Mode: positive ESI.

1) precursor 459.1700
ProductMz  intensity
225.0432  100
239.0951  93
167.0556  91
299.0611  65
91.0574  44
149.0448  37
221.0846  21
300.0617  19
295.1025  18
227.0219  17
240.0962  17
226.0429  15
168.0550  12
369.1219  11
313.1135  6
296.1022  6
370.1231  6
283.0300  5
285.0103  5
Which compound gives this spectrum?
Reads as siloxane background ion. Retention time: 0.1 min.

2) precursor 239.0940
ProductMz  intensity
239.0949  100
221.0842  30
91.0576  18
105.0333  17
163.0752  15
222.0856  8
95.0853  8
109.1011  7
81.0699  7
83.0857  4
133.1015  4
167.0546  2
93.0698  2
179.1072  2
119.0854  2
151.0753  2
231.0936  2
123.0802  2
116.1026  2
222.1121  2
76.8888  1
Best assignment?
Neutral losses: H2O to 221.0842. Candidate ion formulas, none certain: C9H19O5S+ (score 0.15, explains 63%). Retention time: 0.1 min.

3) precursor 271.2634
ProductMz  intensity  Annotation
271.2634  100  precursor
103.0755  32  C5H11O2+
85.1014  21  C6H13+
81.0700  8  C6H9+
117.0907  8  C6H13O2+
97.1014  8  C7H13+
83.0857  7  C6H11+
149.1329  7  C11H17+
215.1789  7
229.2159  6  C14H29O2+
121.1010  6  C9H13+
89.0599  5
256.0985  5
109.1017  5  C8H13+
135.1163  4  C10H15+
178.9402  4
146.1485  4
214.1783  4
125.0962  4  C8H13O+
87.0395  3
Best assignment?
Ion C17H35O2+, likely [M+H]+ of C17H34O2; structure open. Likely class: Fatty Acyls. A better scan would help confirm this. Retention time: 0.1 min.
Structure candidates for C17H34O2 [M+H]+, most likely first: 30% Methyl hexadecanoate, CCCCCCCCCCCCCCCC(=O)OC; 4% Ethyl pentadecanoate, CCCCCCCCCCCCCCC(=O)OCC; 66% not listed

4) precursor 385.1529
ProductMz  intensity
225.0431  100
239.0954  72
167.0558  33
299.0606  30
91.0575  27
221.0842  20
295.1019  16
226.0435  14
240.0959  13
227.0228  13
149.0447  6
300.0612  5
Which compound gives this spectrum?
Reads as siloxane background ion. Retention time: 0.1 min.

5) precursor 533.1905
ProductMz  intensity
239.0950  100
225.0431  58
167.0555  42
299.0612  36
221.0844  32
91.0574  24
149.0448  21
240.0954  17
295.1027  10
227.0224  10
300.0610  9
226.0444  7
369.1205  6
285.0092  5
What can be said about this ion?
Reads as siloxane background ion. Retention time: 0.1 min.

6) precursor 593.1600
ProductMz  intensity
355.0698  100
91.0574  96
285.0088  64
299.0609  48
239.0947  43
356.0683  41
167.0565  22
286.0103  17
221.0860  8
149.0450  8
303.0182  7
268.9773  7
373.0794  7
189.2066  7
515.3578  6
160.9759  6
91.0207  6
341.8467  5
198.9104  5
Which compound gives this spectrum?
Reads as siloxane background ion. Retention time: 0.1 min.

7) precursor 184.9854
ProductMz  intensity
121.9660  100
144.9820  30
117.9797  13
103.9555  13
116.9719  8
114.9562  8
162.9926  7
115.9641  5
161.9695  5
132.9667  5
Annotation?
Reads as inorganic or metal-containing ion. Retention time: 0.2 min.

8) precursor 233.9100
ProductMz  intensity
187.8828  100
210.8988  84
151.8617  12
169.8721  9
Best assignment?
Reads as inorganic or metal-containing ion. Retention time: 0.2 min.

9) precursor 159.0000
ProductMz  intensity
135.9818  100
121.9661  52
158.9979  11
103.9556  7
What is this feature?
Reads as inorganic or metal-containing ion. Retention time: 0.2 min.

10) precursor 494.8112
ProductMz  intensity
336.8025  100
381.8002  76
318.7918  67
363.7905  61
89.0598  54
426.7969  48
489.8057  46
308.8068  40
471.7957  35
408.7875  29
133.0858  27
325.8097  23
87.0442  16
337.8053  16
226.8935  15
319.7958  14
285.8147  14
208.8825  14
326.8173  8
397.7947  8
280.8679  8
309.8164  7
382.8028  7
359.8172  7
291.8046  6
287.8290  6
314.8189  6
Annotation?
Reads as inorganic or metal-containing ion. Retention time: 0.2 min.

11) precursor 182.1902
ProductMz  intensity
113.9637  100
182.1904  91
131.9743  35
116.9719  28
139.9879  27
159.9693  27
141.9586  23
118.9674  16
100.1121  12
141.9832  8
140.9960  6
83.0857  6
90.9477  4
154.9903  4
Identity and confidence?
The ion is C12H24N+. Much of the strong signal is not assigned to this ion. Retention time: 0.2 min.

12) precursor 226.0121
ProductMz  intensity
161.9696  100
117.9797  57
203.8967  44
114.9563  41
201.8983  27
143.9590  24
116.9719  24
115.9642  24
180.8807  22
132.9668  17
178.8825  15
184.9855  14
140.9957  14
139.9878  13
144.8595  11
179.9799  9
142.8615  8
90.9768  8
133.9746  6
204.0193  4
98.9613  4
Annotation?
Reads as inorganic or metal-containing ion. Retention time: 0.2 min.

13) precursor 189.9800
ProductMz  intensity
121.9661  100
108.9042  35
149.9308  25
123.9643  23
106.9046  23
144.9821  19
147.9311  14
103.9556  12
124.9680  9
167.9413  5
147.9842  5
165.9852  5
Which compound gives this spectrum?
Reads as inorganic or metal-containing ion. Retention time: 0.2 min.

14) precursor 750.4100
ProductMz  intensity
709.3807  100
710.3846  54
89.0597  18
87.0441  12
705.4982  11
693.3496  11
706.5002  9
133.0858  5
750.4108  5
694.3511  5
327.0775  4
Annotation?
No annotation. Retention time: 0.2 min.

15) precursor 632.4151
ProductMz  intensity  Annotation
207.1016  100  C12H15O3+
177.1274  87  C12H17O+
263.1639  87  C16H23O3+
217.1224  74  C14H17O2+
632.4159  73  precursor
218.1259  53
87.0442  42  C4H7O2+
161.0601  23  C10H9O2+
121.0646  20  C8H9O+
89.0600  17
264.1677  16
283.2625  14  C18H35O2+
208.1053  10
162.0636  8
178.1310  8
133.0857  8
475.2334  5  C26H35O8+
219.1392  4  C14H19O2+
What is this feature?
Ion formula probably C36H58NO8+. Retention time: 0.2 min.
Structure candidates for C36H54O8 [M+NH4]+, most likely first: 16% Cc1cc(CCC(=O)OCCOCCCCOCCOC(=O)CCc2cc(C)c(O)c(C(C)(C)C)c2)cc(C(C)(C)C)c1O (in silico); 84% not listed

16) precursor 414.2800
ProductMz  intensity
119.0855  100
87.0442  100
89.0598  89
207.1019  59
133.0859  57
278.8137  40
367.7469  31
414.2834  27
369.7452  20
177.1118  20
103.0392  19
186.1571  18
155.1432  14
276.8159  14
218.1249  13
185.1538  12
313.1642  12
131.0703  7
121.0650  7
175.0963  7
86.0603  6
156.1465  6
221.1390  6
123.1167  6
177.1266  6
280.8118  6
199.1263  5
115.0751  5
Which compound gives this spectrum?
No annotation. Retention time: 0.2 min.

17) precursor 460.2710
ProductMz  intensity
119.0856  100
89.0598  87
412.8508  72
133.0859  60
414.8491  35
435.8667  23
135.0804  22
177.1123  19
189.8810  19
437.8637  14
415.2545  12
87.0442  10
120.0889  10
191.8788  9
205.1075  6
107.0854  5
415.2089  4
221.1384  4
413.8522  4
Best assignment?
Ion formula probably C27H34N5O2+. Retention time: 0.2 min.

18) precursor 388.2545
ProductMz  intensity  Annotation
89.0598  100  C4H9O2+
133.0859  69  C6H13O3+
371.2278  31  C16H35O9+
177.1125  21  C8H17O4+
87.0442  16  C4H7O2+
129.0549  10  C6H9O3+
208.1047  9
327.1732  8
207.1019  8  C12H15O3+
147.0653  7  C6H11O4+
372.2319  6
90.0631  5
111.0441  5  C6H7O2+
134.0896  4
178.1310  4
91.0543  4  C7H7+
101.0597  4  C5H9O2+
Annotation?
Likely Octaethylene glycol, OCCOCCOCCOCCOCCOCCOCCOCCO or a close isomer (C16H34O9, [M+NH4]+). Likely class: Organooxygen compounds. Retention time: 0.2 min.
Structure candidates for C16H34O9 [M+NH4]+, most likely first: 44% Octaethylene glycol, OCCOCCOCCOCCOCCOCCOCCOCCO; 56% not listed

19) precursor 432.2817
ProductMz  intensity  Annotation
89.0598  100  C4H9O2+ (*CCOCCO)
133.0859  62  C6H13O3+ (*CCOCCOCCO)
119.0855  21  C9H11+
415.2541  20  C18H39O10+
177.1122  17  C8H17O4+ (*CCOCCOCCOCCO)
87.0442  12  C4H7O2+
135.0803  8  C9H11O+
90.0630  6
416.2579  6
134.0893  5
Identity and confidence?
Likely Nonaethylene glycol, OCCOCCOCCOCCOCCOCCOCCOCCOCCO (C18H38O10, [M+NH4]+). Likely class: Organooxygen compounds. Retention time: 0.2 min.
Structure candidates for C18H38O10 [M+NH4]+, most likely first: 86% Nonaethylene glycol, OCCOCCOCCOCCOCCOCCOCCOCCOCCO; 14% not listed

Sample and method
Mass spectrometer: Q Exactive
Study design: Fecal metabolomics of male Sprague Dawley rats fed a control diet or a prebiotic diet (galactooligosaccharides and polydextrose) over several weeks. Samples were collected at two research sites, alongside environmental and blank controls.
Sample metadata: run type: blank
Title: ONR RatStudy
Repository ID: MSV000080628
